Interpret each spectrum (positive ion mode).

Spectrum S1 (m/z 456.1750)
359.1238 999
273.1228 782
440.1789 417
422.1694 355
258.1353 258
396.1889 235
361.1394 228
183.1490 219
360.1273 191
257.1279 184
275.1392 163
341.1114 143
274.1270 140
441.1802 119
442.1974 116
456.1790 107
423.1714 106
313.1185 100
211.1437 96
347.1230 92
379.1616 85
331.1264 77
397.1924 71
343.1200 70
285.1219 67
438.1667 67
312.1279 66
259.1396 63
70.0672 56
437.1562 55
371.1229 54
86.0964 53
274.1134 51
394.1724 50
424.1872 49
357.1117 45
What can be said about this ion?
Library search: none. Formula candidates: C21H27N3NaO7+ (score 0.26, explains 84%). Low-mass fragments fit 86.0964 C5H12N+. It comes off at 185 s.

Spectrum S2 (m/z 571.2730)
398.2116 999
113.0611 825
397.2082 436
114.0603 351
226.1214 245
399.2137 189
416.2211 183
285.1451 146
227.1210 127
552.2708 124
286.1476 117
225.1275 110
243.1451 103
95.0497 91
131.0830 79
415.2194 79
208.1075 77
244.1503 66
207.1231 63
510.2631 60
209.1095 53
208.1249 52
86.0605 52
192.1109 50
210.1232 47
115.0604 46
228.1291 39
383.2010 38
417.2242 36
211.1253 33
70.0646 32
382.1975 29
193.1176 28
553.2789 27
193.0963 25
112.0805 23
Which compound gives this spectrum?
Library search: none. No formula scored well. Low-mass fragments fit 95.0497 C6H7O+, 86.0605 C4H8NO+. It comes off at 183 s.

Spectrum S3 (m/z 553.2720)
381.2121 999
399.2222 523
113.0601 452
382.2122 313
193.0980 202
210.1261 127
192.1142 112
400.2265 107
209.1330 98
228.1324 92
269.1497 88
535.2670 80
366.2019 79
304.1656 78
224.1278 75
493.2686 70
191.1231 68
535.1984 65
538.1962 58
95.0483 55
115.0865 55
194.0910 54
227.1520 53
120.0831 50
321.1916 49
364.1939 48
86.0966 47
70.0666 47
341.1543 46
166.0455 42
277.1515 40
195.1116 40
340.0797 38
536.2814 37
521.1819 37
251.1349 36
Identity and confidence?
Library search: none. No formula scored well. Low-mass fragments fit 115.0865 C5H11N2O+, 113.0601 C6H9O2+. It comes off at 186 s.

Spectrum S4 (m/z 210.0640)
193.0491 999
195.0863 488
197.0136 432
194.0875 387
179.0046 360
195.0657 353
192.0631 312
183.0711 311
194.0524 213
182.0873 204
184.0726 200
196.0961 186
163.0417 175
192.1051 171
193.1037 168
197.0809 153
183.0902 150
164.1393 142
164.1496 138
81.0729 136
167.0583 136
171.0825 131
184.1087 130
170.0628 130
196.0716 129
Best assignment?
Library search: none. No formula scored well. Precursor loses HNCO to 167.0583. It comes off at 180 s.

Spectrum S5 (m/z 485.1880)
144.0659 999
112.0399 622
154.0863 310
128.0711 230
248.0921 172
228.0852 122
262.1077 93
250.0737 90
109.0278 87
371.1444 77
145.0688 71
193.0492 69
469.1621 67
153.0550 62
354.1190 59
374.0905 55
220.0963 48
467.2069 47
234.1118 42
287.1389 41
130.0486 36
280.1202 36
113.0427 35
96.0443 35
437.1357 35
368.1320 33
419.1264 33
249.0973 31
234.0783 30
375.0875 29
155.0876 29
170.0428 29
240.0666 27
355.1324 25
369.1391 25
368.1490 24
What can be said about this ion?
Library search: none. No formula scored well. Low-mass fragments fit 153.0550 C8H9O3+, 144.0659 C6H10NO3+, 128.0711 C6H10NO2+, 112.0399 C5H6NO2+. It comes off at 181 s.

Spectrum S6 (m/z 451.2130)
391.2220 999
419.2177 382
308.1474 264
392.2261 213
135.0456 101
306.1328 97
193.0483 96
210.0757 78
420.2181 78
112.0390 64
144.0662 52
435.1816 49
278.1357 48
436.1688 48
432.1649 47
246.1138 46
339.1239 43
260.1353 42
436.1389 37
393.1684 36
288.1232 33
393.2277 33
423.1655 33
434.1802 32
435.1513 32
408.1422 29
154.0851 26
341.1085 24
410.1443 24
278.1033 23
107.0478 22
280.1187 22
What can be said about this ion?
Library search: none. No formula scored well. Low-mass fragments fit 144.0662 C6H10NO3+, 112.0390 C5H6NO2+. It comes off at 184 s.

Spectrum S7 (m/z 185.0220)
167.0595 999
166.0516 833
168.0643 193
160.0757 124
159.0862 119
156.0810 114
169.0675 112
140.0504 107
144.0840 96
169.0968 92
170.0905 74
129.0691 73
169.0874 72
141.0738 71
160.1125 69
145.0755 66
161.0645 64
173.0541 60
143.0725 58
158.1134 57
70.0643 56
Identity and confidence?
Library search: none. No formula scored well. It comes off at 187 s.

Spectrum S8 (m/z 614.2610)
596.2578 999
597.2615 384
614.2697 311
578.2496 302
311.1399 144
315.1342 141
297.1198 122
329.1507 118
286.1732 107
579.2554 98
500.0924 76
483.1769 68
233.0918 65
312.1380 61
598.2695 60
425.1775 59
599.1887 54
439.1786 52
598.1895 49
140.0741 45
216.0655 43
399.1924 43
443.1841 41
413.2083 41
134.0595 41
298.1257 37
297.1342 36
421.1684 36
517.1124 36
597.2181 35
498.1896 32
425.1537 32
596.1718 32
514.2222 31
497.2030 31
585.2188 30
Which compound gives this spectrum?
Best ion formula, uncertain: C33H36N5O7+. It comes off at 184 s.

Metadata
MS platform: Xevo TQ MS
Study design: Pure cultures of the hyperparasitic fungus Lecanicillium psalliotae were grown on different solid substrates (oats, brown rice, white rice, coffee) to compare their metabolite profiles. Runs include blanks and a pooled QC.
Sample metadata: run type: pooled QC
Data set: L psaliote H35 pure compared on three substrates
Tags: Hyperparasite fungi
Repository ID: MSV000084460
